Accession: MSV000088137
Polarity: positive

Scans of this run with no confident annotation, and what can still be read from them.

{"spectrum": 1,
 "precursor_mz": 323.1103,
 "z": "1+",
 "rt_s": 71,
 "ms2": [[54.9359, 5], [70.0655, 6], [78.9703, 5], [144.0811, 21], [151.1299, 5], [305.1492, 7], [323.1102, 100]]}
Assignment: Small ions: 144.0811 C10H10N+, 70.0655 C4H8N+.

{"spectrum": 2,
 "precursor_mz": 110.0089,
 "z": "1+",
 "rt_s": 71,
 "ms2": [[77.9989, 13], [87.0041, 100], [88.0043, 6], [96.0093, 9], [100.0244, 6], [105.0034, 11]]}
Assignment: Probably not a sample metabolite as such: magnesium adduct ion, MgC3H4NO2+.

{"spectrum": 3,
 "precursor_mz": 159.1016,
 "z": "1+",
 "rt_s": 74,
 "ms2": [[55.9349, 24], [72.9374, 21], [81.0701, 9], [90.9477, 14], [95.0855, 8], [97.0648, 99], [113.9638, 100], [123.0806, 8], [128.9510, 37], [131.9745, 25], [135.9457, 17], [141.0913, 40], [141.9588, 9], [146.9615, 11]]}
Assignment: Neutral losses: H2O to 141.0913. Fragments: 141.0913 C8H13O2+, 97.0648 C6H9O+, 81.0701 C6H9+. Likely formula C8H14O3 ([M+H]+, ion C8H15O3+). Much of the strong signal is not assigned to this ion.

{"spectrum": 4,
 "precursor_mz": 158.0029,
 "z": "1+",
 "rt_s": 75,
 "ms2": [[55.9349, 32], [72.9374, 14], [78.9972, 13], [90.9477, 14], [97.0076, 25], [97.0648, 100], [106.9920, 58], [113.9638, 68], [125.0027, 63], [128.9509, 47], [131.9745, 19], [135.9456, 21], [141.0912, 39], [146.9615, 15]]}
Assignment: Probably not a sample metabolite as such: iron adduct ion, FeC5H10O2+.

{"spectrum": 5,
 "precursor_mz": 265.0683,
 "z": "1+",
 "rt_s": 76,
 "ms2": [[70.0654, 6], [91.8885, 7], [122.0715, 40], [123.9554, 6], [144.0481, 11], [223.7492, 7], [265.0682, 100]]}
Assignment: Small ions: 122.0715 C6H8N3+, 70.0654 C4H8N+.

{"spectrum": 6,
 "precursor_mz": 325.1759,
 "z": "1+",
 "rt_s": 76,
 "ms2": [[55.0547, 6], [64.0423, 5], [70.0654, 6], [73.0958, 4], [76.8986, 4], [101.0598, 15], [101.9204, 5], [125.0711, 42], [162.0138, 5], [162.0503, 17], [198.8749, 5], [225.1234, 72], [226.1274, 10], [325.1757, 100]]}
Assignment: Likely formula C16H24N2O5 ([M+H]+, ion C16H25N2O5+). This scan alone may not settle the call.

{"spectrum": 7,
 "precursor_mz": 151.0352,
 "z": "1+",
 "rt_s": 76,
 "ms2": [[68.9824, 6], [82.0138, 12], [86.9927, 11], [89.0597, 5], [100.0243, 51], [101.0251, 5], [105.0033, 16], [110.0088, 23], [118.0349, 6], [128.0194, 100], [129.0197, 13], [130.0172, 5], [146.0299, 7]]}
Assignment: Probably not a sample metabolite as such: magnesium adduct ion, MgC5H7N2O2+.

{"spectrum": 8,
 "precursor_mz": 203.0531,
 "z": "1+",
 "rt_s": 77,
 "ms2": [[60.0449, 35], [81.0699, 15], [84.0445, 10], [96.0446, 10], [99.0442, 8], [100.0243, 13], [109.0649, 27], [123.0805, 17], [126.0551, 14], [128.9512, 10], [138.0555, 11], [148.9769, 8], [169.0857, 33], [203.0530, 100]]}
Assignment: Tentative composition C6H12NaO6+. The call may need more than this one scan. Much of the strong signal is not assigned to this ion.
